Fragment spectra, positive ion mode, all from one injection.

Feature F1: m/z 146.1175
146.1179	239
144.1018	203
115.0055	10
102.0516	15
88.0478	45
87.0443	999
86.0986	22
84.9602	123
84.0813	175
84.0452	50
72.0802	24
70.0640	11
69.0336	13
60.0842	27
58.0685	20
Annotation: [M]+ of C7H16NO2; best candidate, uncertain: Acetylcholine, CC(=O)OCC[N+](C)(C)C. RT = 0.3 min.
Ranked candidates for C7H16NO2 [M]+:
- Acetylcholine, CC(=O)OCC[N+](C)(C)C 0.57
- Deoxycarnitine, C[N+](C)(C)CCCC(=O)O 0.09
- other 0.34
Peaks:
- m/z 84.0452 C4H6NO+
- m/z 84.0813 C5H10N+
- m/z 87.0443 C4H7O2+
- m/z 146.1179 precursor

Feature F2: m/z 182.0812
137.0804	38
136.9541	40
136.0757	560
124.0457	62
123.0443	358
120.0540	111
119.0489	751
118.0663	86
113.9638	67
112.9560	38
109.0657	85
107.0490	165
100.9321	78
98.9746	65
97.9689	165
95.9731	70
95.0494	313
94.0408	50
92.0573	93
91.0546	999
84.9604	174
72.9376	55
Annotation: Likely Tyrosine, NC(Cc1ccc(O)cc1)C(=O)O (C9H11NO3, [M+H]+). RT = 0.3 min.
Ranked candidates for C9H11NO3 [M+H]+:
- Tyrosine, NC(Cc1ccc(O)cc1)C(=O)O 0.89
- other 0.11
Peaks:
- m/z 91.0546 C7H7+ benzyl/tropylium
- m/z 95.0494 C6H7O+
- m/z 107.0490 C7H7O+ hydroxybenzyl
- m/z 109.0657 C7H9O+
- m/z 119.0489 C8H7O+
- m/z 123.0443 C7H7O2+
- m/z 136.0757 C8H10NO+ tyrosine immonium

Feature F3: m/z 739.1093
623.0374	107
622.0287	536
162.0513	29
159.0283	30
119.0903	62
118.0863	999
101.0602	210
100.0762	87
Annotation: Small ions: 118.0863 C5H12NO2+, 101.0602 C5H9O2+, 100.0762 C5H10NO+. Tentative formulas, best first: C29H27N2O21+, score 0.09. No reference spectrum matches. RT = 0.4 min

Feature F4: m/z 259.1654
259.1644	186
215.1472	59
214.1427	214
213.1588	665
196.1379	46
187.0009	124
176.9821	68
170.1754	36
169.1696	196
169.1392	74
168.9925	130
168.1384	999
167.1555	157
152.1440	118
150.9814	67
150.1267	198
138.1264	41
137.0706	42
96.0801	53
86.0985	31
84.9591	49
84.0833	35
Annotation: C12H23N2O4+; most likely C12H22N2O4 as [M+H]+. No structure assigned. A better scan would help confirm this. RT = 0.4 min.
Peaks:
- m/z 96.0801 C6H10N+
- m/z 137.0706 C7H9N2O+
- m/z 150.1267 C10H16N+
- m/z 152.1440 C10H18N+
- m/z 168.1384 C10H18NO+
- m/z 169.1696 C10H21N2+
- m/z 213.1588 C11H21N2O2+
- m/z 214.1427 C11H20NO3+
- m/z 259.1644 precursor

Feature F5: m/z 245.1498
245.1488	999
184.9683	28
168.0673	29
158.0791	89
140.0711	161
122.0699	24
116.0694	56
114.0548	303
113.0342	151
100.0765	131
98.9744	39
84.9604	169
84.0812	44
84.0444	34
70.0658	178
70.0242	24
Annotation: The ion is C11H21N2O4+. A better scan would help confirm this. RT = 0.4 min.
Peaks:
- m/z 70.0658 C4H8N+
- m/z 84.0444 C4H6NO+
- m/z 84.0812 C5H10N+
- m/z 100.0765 C5H10NO+
- m/z 113.0342 C4H5N2O2+
- m/z 114.0548 C5H8NO2+
- m/z 140.0711 C7H10NO2+
- m/z 245.1488 precursor

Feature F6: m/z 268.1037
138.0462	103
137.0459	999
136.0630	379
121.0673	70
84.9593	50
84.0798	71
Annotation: [M+H]+ of C10H13N5O4; best candidate, uncertain: Adenosine, Nc1ncnc2c1ncn2C1OC(CO)C(O)C1O. RT = 0.8 min.
Ranked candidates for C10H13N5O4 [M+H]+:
- Adenosine, Nc1ncnc2c1ncn2C1OC(CO)C(O)C1O 0.62
- 2'-Deoxyguanosine, N=c1nc(O)c2ncn(C3CC(O)C(CO)O3)c2[nH]1 0.03
- other 0.35
Peaks:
- m/z 84.0798 C5H10N+
- m/z 136.0630 C7H8N2O+•
- m/z 137.0459 C5H5N4O+

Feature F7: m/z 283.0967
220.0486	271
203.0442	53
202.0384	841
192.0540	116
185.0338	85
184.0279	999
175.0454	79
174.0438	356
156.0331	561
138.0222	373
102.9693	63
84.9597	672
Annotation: Likely calcium adduct ion: CaC11H19N2O4+. RT = 1.2 min

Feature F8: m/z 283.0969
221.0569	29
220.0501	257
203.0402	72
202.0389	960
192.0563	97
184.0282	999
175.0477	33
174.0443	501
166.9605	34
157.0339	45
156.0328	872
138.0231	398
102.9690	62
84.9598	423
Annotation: Likely calcium adduct ion: CaC11H19N2O4+. RT = 1.3 min

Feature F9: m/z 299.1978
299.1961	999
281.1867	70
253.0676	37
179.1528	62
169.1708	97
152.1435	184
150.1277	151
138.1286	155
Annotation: Losses from the precursor: H2O to 281.1867. Small ions: 152.1435 C10H18N+, 150.1277 C10H16N+. No confident formula. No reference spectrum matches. RT = 1.5 min

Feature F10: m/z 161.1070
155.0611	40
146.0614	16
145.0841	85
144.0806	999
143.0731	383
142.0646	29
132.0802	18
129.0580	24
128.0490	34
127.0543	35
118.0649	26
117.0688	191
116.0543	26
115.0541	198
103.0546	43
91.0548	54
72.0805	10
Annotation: Likely Tryptamine, NCCc1c[nH]c2ccccc12 (C10H12N2, [M+H]+). RT = 3.0 min.
Ranked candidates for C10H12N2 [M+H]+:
- Tryptamine, NCCc1c[nH]c2ccccc12 0.83
- other 0.17
Peaks:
- m/z 91.0548 C7H7+
- m/z 103.0546 C8H7+
- m/z 115.0541 C9H7+
- m/z 143.0731 C10H9N+•
- m/z 144.0806 C10H10N+

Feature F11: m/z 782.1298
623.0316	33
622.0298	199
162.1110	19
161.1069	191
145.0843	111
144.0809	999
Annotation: Small ions: 161.1069 C10H13N2+, 144.0809 C10H10N+. No confident formula. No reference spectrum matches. RT = 3.0 min

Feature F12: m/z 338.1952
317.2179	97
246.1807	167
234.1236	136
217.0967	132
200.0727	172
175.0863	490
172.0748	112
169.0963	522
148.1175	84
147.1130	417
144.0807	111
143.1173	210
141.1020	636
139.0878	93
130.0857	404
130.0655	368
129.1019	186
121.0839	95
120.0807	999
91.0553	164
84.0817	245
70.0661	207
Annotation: Small ions: 147.1130 C6H15N2O2+, 144.0807 C10H10N+, 141.1020 C7H13N2O+, 130.0655 C9H8N+, 129.1019 C6H13N2O+, 120.0807 C8H10N+. Often a marker: 130.0655 (indole methylene), 120.0807 (phenylalanine immonium); isomers are possible. No confident formula. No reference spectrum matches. RT = 3.4 min

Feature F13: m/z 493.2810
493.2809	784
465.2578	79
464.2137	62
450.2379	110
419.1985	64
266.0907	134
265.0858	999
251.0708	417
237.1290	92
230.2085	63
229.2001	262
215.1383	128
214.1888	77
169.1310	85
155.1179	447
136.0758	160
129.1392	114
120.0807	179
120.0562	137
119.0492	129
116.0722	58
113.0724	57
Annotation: [M+H]+ of C28H36N4O4; a weak lead is O=C1CC2NCCCNCCCCN(CCCN1)C(=O)C1c3c(cccc32)OC1c1ccc(O)cc1 or something close to it. RT = 3.6 min.
Ranked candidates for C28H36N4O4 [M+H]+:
- O=C1C2c3cc(ccc3OC2c2ccc(O)cc2)C2CC(O)=NCCCN1CCCCNCCCN2 0.27
- O=C1CC2NCCCNCCCCN(CCCN1)C(=O)C=Cc1ccc(O)c(c1)Oc1ccc2cc1 0.15
- O=C1CC2NCCCNCCCCN(CCCN1)C(=O)C1c3c(cccc32)OC1c1ccc(O)cc1 0.14
- other 0.44
Peaks:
- m/z 119.0492 C8H7O+
- m/z 120.0562 C6H6N3+
- m/z 120.0807 C8H10N+
- m/z 129.1392 C7H17N2+
- m/z 136.0758 C8H10NO+
- m/z 155.1179 C8H15N2O+
- m/z 215.1383 C10H19N2O3+
- m/z 251.0708 C16H11O3+
- m/z 265.0858 C17H13O3+
- m/z 450.2379 C26H32N3O4+
- m/z 493.2809 precursor

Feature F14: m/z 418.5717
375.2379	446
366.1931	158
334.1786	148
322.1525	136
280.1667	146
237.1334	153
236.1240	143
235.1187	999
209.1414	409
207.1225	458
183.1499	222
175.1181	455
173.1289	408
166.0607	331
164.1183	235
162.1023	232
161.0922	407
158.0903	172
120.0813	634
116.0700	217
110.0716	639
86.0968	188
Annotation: Small ions: 164.1183 C9H14N3+, 162.1023 C9H12N3+, 161.0922 C6H13N2O3+, 120.0813 C8H10N+, 116.0700 C5H10NO2+, 86.0968 C5H12N+. Often a marker: 120.0813 (phenylalanine immonium), 86.0968 (leucine or isoleucine immonium); isomers are possible. No confident formula. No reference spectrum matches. RT = 3.9 min

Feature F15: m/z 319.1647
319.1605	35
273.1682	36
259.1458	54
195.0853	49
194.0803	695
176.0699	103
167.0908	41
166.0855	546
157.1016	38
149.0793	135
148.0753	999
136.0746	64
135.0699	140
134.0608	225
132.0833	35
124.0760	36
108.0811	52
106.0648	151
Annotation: C17H23N2O4+; most likely C17H22N2O4 as [M+H]+. No structure assigned. RT = 4.3 min.
Peaks:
- m/z 106.0648 C7H8N+
- m/z 108.0811 C7H10N+
- m/z 134.0608 C8H8NO+
- m/z 148.0753 C9H10NO+
- m/z 166.0855 C9H12NO2+
- m/z 176.0699 C10H10NO2+
- m/z 194.0803 C10H12NO3+

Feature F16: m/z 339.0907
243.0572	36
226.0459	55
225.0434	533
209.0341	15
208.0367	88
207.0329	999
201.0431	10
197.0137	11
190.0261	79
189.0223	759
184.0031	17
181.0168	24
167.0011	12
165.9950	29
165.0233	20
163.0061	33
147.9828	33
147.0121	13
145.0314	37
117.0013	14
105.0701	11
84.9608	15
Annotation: Likely siloxane background ion. RT = 4.5 min

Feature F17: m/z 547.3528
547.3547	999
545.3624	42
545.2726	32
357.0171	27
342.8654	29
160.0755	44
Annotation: Ion formula probably C34H47N2O4+. RT = 4.9 min

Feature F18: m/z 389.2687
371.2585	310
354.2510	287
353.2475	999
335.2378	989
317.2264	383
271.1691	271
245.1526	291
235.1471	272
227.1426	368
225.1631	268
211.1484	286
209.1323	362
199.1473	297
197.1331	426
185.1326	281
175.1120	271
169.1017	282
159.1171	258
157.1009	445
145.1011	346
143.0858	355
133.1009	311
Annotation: Likely 7-Ketodeoxycholic acid, CC(CCC(=O)O)C1CCC2C3C(=O)CC4CC(O)CCC4(C)C3CC(O)C12C (C24H38O5, [M+H-H2O]+). RT = 5.3 min.
Ranked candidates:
- 7-Ketodeoxycholic acid, CC(CCC(=O)O)C1CCC2C3C(=O)CC4CC(O)CCC4(C)C3CC(O)C12C as [M+H-H2O]+ 0.74
- 9(11),(5beta)-Cholenic acid-3alpha-ol-12-one, CC(CCC(=O)O)C1CCC2C3CCC4CC(O)CCC4(C)C3=CC(=O)C12C as [M+H]+ 0.04
- other 0.22
Peaks:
- m/z 133.1009 C10H13+
- m/z 143.0858 C11H11+
- m/z 145.1011 C11H13+
- m/z 157.1009 C12H13+
- m/z 159.1171 C12H15+
- m/z 169.1017 C13H13+
- m/z 175.1120 C12H15O+
- m/z 185.1326 C14H17+
- m/z 197.1331 C15H17+
- m/z 199.1473 C15H19+
- m/z 209.1323 C16H17+
- m/z 211.1484 C16H19+
- m/z 225.1631 C17H21+
- m/z 227.1426 C16H19O+
- m/z 245.1526 C16H21O2+
- m/z 271.1691 C18H23O2+
- m/z 317.2264 C24H29+
- m/z 335.2378 C24H31O+
- m/z 353.2475 C24H33O2+
- m/z 371.2585 C24H35O3+

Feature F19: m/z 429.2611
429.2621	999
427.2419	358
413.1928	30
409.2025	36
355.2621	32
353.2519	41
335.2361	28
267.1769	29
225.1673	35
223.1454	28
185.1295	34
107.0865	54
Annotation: The ion is C24H38NaO5+. A better scan would help confirm this. RT = 5.3 min

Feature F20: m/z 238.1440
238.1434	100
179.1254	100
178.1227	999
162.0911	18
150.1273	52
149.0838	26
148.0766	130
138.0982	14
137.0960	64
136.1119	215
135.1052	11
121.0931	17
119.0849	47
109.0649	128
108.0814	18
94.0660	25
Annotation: C13H20NO3+; most likely C13H19NO3 as [M+H]+. No structure assigned. RT = 5.4 min.
Peaks:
- m/z 109.0649 C7H9O+
- m/z 119.0849 C9H11+
- m/z 136.1119 C9H14N+
- m/z 137.0960 C9H13O+
- m/z 148.0766 C9H10NO+
- m/z 150.1273 C10H16N+
- m/z 178.1227 C11H16NO+
- m/z 238.1434 precursor

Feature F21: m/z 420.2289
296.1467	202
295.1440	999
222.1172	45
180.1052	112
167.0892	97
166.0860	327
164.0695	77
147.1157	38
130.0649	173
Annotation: Ion formula probably C25H30N3O3+. RT = 5.5 min.
Peaks:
- m/z 130.0649 C9H8N+
- m/z 164.0695 C9H10NO2+
- m/z 166.0860 C9H12NO2+
- m/z 295.1440 C18H19N2O2+

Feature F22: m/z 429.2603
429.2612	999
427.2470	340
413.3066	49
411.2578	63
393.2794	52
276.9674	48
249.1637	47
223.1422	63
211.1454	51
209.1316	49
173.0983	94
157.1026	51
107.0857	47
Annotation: Ion formula probably C24H38NaO5+. A better scan would help confirm this. RT = 5.5 min

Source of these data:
Organism or sample type: Acinonyx jubatus
MS platform: maXis
Preparation in this study: Dried feces extracted with methanol-water (1:1); sulfadimethoxine internal standard; C18 reverse-phase UHPLC with Bruker maXis Impact HD, positive ESI, data-dependent MS/MS.
Time: Day 8
Treatment: diet change to new meat diet
Method: C18 positive ESI maXis
Health: healthy
Material: feces
Data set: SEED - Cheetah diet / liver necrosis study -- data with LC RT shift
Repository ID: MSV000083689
